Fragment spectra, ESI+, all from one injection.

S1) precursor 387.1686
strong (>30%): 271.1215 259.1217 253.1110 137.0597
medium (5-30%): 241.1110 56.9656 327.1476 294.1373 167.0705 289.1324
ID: Losses from the precursor: C2H4O2 to 327.1476, C6H10O4 to 241.1110. Fragments with one fitting formula: 167.0705 C9H11O3+, 137.0597 C8H9O2+. No confident formula. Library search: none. CE 27.5.

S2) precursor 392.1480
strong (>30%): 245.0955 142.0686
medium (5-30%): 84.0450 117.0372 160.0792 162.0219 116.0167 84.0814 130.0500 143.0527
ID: Fragments with one fitting formula: 130.0500 C5H8NO3+. No confident formula. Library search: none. CE 27.5.

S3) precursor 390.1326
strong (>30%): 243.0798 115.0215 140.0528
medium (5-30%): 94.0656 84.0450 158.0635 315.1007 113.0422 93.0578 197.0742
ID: Losses from the precursor: C2H5NO2 to 315.1007. Fragments with one fitting formula: 94.0656 C6H8N+. Ranked ion formulas (unconfirmed): C15H24N3O7S+, score 0.37. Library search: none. CE 27.5.

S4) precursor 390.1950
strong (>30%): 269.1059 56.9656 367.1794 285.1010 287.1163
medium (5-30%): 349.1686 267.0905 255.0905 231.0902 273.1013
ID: Likely metal adduct ion. CE 27.5.

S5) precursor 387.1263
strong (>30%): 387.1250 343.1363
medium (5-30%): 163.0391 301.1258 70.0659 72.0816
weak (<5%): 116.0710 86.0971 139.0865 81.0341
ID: Losses from the precursor: CO2 to 343.1363, C3H2O3 to 301.1258. Fragments with one fitting formula: 139.0865 C7H11N2O+, 116.0710 C5H10NO2+. No confident formula. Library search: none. CE 27.5.

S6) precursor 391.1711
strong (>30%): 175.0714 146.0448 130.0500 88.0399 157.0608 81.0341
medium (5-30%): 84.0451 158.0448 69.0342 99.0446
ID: Ranked ion formulas (unconfirmed): C16H27N2O9+, score 0.59. Under C16H27N2O9+: assigned ions: 175.0714 C6H11N2O4+, 158.0448 C6H8NO4+, 157.0608 C6H9N2O3+, 146.0448 C5H8NO4+, 130.0500 C5H8NO3+, 99.0446 C5H7O2+, 88.0399 C3H6NO2+, 84.0451 C4H6NO+, 81.0341 C5H5O+, 69.0342 C4H5O+. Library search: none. CE 27.5.

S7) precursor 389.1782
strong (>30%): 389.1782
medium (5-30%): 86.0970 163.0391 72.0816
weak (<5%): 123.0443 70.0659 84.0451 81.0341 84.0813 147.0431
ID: Fragments with one fitting formula: 123.0443 C7H7O2+, 84.0813 C5H10N+. Commonly read as 84.0813 (lysine or pipecolate immonium), though other structures fit. No confident formula. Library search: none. CE 27.5.

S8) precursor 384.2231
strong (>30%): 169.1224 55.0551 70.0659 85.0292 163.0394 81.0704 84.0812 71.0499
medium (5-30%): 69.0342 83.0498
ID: Fragments with one fitting formula: 169.1224 C10H17O2+, 84.0812 C5H10N+. Commonly read as 84.0812 (lysine or pipecolate immonium), though other structures fit. No confident formula. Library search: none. CE 27.5.

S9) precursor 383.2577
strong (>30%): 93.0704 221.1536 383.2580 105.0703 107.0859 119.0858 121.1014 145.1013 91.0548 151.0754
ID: Fragments with one fitting formula: 151.0754 C9H11O2+, 145.1013 C11H13+, 121.1014 C9H13+, 119.0858 C9H11+, 107.0859 C8H11+, 105.0703 C8H9+, 93.0704 C7H9+, 91.0548 C7H7+. Commonly read as 91.0548 (benzyl or tropylium), though other structures fit. No confident formula. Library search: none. CE 27.5.

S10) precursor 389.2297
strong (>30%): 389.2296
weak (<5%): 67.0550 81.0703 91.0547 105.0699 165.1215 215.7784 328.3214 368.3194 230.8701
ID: Best ion formula, uncertain: C21H34NaO5+. The call may need more than this one scan. CE 27.5.

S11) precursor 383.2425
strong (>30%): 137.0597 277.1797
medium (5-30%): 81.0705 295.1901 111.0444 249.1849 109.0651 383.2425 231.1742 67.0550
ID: C21H35O6+; most likely C21H34O6 as [M+H]+. No structure assigned. CE 27.5.
Peak assignments: 67.0550 C5H7+; 81.0705 C6H9+; 109.0651 C7H9O+; 111.0444 C6H7O2+; 137.0597 C8H9O2+; 231.1742 C16H23O+; 249.1849 C16H25O2+; 277.1797 C17H25O3+; 295.1901 C17H27O4+ (loss of C4H8O2); 383.2425 C21H35O6+ precursor

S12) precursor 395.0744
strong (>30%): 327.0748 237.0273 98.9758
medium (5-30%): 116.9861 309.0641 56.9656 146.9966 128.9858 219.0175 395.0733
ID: No confident formula. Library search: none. CE 27.5.

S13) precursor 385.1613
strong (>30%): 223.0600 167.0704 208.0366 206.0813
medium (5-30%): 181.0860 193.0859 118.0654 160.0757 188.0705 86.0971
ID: Fragments with one fitting formula: 167.0704 C9H11O3+, 118.0654 C8H8N+. No confident formula. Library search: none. CE 27.5.

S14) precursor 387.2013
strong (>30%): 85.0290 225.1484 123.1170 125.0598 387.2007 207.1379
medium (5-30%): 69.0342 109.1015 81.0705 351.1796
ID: C19H31O8+; most likely C19H30O8 as [M+H]+. No structure assigned. CE 27.5.
Ranked candidates for C19H30O8 [M+H]+: CC(=O)C=C(O)C1=C(C)CC(OC2OC(CO)C(O)C(O)C2O)CC1(C)C (0.16); CC(=O)C=CC12OC1(C)CC(OC1OC(CO)C(O)C(O)C1O)CC2(C)C (0.04); not listed (0.80)
Peak assignments: 69.0342 C4H5O+; 81.0705 C6H9+; 85.0290 C4H5O2+; 109.1015 C8H13+; 123.1170 C9H15+; 125.0598 C7H9O2+; 207.1379 C13H19O2+; 225.1484 C13H21O3+; 351.1796 C19H27O6+ (loss of 2 H2O); 387.2007 C19H31O8+ precursor

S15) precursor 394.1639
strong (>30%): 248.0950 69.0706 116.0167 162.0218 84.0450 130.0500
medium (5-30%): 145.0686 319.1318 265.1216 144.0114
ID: Tentatively NC(CCC(=O)NC(CSCCCCCO)C(=O)NCC(=O)O)C(=O)O or a related isomer (C15H27N3O7S, [M+H]+). CE 27.5.
Ranked candidates for C15H27N3O7S [M+H]+: NC(CCC(=O)NC(CSCCCCCO)C(=O)NCC(=O)O)C(=O)O (0.11); CCCC(O)CSCC(NC(=O)CCC(N)C(=O)O)C(=O)NCC(=O)O (0.06); not listed (0.83)
Peak assignments: 69.0706 C5H9+; 84.0450 C4H6NO+; 116.0167 C4H6NOS+; 130.0500 C5H8NO3+; 144.0114 C5H6NO2S+; 145.0686 C7H13OS+; 162.0218 C5H8NO3S+; 248.0950 C10H18NO4S+; 265.1216 C10H21N2O4S+; 319.1318 C13H23N2O5S+ (loss of C2H5NO2)

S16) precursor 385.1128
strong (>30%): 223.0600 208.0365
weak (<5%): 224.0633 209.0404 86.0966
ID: Losses from the precursor: C6H10O5 to 223.0600. Ranked ion formulas (unconfirmed): C14H23N2NaO7P+, score 0.10. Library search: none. CE 27.5.

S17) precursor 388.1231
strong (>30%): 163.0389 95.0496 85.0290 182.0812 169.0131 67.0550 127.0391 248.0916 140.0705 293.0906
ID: C16H22NO10+; most likely C16H21NO10 as [M+H]+. No structure assigned. CE 27.5.
Peak assignments: 67.0550 C5H7+; 85.0290 C4H5O2+; 95.0496 C6H7O+; 127.0391 C6H7O3+; 140.0705 C7H10NO2+; 163.0389 C9H7O3+; 169.0131 C7H5O5+; 182.0812 C9H12NO3+; 248.0916 C13H14NO4+; 293.0906 C14H15NO6+•

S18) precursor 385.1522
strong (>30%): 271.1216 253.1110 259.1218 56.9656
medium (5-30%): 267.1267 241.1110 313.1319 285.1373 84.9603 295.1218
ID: Losses from the precursor: C5H8O4 to 253.1110. No confident formula. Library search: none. CE 27.5.

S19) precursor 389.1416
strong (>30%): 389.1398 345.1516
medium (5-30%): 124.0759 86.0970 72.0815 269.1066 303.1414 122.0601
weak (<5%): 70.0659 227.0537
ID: Losses from the precursor: CO2 to 345.1516, C3H2O3 to 303.1414. Fragments with one fitting formula: 124.0759 C7H10NO+, 122.0601 C7H8NO+. No confident formula. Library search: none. CE 27.5.

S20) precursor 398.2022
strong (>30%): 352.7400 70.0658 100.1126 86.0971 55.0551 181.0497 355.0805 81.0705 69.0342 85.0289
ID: Fragments with one fitting formula: 100.1126 C6H14N+, 85.0289 C4H5O2+. No confident formula. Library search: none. CE 27.5.

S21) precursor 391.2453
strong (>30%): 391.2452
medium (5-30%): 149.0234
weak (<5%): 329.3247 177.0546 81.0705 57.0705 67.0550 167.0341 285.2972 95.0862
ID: No confident formula. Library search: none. CE 27.5.

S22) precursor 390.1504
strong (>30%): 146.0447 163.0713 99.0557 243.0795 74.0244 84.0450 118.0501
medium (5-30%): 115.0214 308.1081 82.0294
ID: Fragments with one fitting formula: 146.0447 C5H8NO4+, 118.0501 C4H8NO3+, 99.0557 C4H7N2O+. Ranked ion formulas (unconfirmed): C15H24N3O9+, score 0.19. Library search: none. CE 27.5.

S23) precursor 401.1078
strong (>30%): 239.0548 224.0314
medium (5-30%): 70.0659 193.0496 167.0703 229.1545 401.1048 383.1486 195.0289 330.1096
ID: Losses from the precursor: C6H10O5 to 239.0548. Fragments with one fitting formula: 167.0703 C9H11O3+. No confident formula. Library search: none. CE 27.5.

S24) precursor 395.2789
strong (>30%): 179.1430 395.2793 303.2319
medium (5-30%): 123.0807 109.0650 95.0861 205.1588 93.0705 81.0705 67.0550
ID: Ranked ion formulas (unconfirmed): C23H39O5+, score 0.73. Under C23H39O5+: peaks explained: 303.2319 C20H31O2+, 205.1588 C14H21O+, 179.1430 C12H19O+, 123.0807 C8H11O+, 109.0650 C7H9O+, 95.0861 C7H11+, 93.0705 C7H9+, 81.0705 C6H9+, 67.0550 C5H7+. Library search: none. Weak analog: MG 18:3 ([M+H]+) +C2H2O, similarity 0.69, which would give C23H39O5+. CE 27.5.

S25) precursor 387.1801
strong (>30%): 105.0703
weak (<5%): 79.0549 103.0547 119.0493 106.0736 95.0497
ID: Best ion formula, uncertain: C22H27O6+. CE 27.5.
Peak assignments: 79.0549 C6H7+; 105.0703 C8H9+

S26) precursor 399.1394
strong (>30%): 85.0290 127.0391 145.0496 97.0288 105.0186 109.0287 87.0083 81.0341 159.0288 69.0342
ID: Tentatively N#CC(OC1OC(COC(=O)CC(=O)O)C(O)C(O)C1O)c1ccccc1 or a related isomer (C17H19NO9, [M+NH4]+). CE 27.5.
Ranked candidates for C17H19NO9 [M+NH4]+: N#CC(OC1OC(COC(=O)CC(=O)O)C(O)C(O)C1O)c1ccccc1 (0.69); not listed (0.31)
Peak assignments: 69.0342 C4H5O+; 81.0341 C5H5O+; 85.0290 C4H5O2+; 87.0083 C3H3O3+; 97.0288 C5H5O2+; 105.0186 C3H5O4+; 109.0287 C6H5O2+; 127.0391 C6H7O3+; 145.0496 C6H9O4+; 159.0288 C6H7O5+

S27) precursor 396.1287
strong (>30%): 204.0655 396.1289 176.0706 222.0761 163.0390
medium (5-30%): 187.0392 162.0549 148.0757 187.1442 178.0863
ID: C18H22NO9+; most likely C18H21NO9 as [M+H]+. No structure assigned. Class: Organooxygen compounds. CE 27.5.
Peak assignments: 148.0757 C9H10NO+; 162.0549 C9H8NO2+; 163.0390 C9H7O3+; 176.0706 C10H10NO2+; 178.0863 C10H12NO2+; 187.0392 C11H7O3+; 204.0655 C11H10NO3+; 222.0761 C11H12NO4+; 396.1289 C18H22NO9+ precursor

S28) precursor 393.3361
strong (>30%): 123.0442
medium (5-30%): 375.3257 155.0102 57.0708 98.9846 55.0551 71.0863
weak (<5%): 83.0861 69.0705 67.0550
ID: C25H45O3+; most likely C25H44O3 as [M+H]+. No structure assigned. CE 27.5.
Ranked candidates for C25H44O3 [M+H]+: Miaolinolide, C=C1OC(=O)C(=CCCCCCCCCCCCCCCCCCCC)C1O (0.06); [3,4-di(nonoxy)phenyl]methanol, CCCCCCCCCOc1ccc(CO)cc1OCCCCCCCCC (0.04); not listed (0.90)
Peak assignments: 55.0551 C4H7+; 57.0708 C4H9+; 67.0550 C5H7+; 69.0705 C5H9+; 71.0863 C5H11+; 83.0861 C6H11+; 123.0442 C7H7O2+; 375.3257 C25H43O2+ (loss of H2O)

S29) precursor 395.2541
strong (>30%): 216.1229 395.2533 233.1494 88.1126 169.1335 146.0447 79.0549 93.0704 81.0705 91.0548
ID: Best ion formula, uncertain: C21H35N2O5+. CE 27.5.
Peak assignments: 79.0549 C6H7+; 81.0705 C6H9+; 88.1126 C5H14N+; 91.0548 C7H7+; 93.0704 C7H9+; 146.0447 C5H8NO4+; 169.1335 C9H17N2O+; 216.1229 C10H18NO4+; 233.1494 C10H21N2O4+; 395.2533 C21H35N2O5+ precursor

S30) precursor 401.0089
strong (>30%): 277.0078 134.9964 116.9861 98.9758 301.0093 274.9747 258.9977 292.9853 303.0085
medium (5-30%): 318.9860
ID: Probably not a sample metabolite as such: calcium adduct ion, CaC13H15NO9S+. CE 27.5.

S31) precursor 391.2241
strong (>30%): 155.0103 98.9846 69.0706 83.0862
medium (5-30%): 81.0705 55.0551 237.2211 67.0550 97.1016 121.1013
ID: Best ion formula, uncertain: C19H36O6P+. CE 27.5.
Peak assignments: 55.0551 C4H7+; 67.0550 C5H7+; 69.0706 C5H9+; 81.0705 C6H9+; 83.0862 C6H11+; 97.1016 C7H13+; 98.9846 H4O4P+; 121.1013 C9H13+; 155.0103 C3H8O5P+; 237.2211 C16H29O+

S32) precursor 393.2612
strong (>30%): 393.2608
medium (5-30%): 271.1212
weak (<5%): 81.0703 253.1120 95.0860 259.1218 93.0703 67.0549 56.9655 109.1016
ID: Fragments with one fitting formula: 109.1016 C8H13+, 95.0860 C7H11+, 93.0703 C7H9+, 81.0703 C6H9+. No confident formula. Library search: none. CE 27.5.

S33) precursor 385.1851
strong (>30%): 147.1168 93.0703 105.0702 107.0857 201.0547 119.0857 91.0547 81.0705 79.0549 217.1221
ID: Fragments with one fitting formula: 147.1168 C11H15+, 119.0857 C9H11+, 107.0857 C8H11+, 105.0702 C8H9+, 93.0703 C7H9+, 91.0547 C7H7+. Commonly read as 91.0547 (benzyl or tropylium), though other structures fit. No confident formula. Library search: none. CE 27.5.

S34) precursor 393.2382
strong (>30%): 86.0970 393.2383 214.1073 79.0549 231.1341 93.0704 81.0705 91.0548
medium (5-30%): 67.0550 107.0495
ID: Best ion formula, uncertain: C21H33N2O5+. CE 27.5.
Peak assignments: 67.0550 C5H7+; 79.0549 C6H7+; 81.0705 C6H9+; 86.0970 C5H12N+; 91.0548 C7H7+; 93.0704 C7H9+; 107.0495 C7H7O+; 214.1073 C10H16NO4+; 231.1341 C10H19N2O4+; 393.2383 C21H33N2O5+ precursor

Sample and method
Species named by the depositors: Hemerocallis fulva
Mass spectrometer: Q Exactive
Study: Reference metabolome of Hemerocallis fulva, several tissues, redundant spectra removed
